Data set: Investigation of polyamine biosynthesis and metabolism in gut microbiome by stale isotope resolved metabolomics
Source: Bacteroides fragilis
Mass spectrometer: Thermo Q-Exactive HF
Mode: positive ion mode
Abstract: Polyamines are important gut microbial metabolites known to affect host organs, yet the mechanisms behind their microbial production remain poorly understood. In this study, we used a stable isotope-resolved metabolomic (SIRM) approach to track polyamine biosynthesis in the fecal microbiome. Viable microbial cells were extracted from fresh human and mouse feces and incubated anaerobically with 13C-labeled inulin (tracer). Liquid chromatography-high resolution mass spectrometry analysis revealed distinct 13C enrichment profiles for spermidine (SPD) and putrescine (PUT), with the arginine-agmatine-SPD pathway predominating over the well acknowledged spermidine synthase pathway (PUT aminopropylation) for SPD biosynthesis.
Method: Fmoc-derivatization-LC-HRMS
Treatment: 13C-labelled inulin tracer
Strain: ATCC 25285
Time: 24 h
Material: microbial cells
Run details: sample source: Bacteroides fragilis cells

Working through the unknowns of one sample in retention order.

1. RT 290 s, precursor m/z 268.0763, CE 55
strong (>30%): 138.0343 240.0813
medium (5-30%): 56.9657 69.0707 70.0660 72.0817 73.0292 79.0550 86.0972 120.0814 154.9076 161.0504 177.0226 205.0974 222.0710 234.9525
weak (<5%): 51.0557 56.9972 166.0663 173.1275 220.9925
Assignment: Mass differences fit CO to 240.0813. By mass alone: 120.0814 C8H10N+, 86.0972 C5H12N+, 79.0550 C6H7+, 73.0292 C3H5O2+. No confident formula. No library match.

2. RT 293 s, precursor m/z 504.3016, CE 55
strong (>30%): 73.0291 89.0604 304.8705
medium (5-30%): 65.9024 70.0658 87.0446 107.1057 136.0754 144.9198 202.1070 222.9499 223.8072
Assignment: By mass alone: 89.0604 C4H9O2+, 87.0446 C4H7O2+, 73.0291 C3H5O2+, 70.0658 C4H8N+. No confident formula. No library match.

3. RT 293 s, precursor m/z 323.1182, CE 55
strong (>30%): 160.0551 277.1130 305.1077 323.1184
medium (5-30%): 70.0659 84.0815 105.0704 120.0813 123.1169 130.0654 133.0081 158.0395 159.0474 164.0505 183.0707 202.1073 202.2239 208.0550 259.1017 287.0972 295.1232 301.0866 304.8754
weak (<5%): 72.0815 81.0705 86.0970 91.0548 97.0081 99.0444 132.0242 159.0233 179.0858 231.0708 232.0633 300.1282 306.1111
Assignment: Mass differences fit CH2O2 to 277.1130. By mass alone: 130.0654 C9H8N+, 120.0813 C8H10N+, 105.0704 C8H9+, 84.0815 C5H10N+, 70.0659 C4H8N+. Tentative formulas, best first: C14H19N4O3S+ 0.28. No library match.
